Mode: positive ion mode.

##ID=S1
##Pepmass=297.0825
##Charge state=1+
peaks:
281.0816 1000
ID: Likely siloxane background ion. This scan alone may not settle the call. Estimated probability 0.93. Eluted at 35.0 min. CE 35.

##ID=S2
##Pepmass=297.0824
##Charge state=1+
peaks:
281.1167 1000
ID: Likely siloxane background ion. This scan alone may not settle the call. Estimated probability 0.93. Eluted at 35.0 min. CE 35.

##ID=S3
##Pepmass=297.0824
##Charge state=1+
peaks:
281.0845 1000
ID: Likely siloxane background ion. This scan alone may not settle the call. Estimated probability 0.93. Eluted at 35.0 min. CE 35.

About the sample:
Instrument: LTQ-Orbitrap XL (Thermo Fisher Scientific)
Run details: blank or medium control
Data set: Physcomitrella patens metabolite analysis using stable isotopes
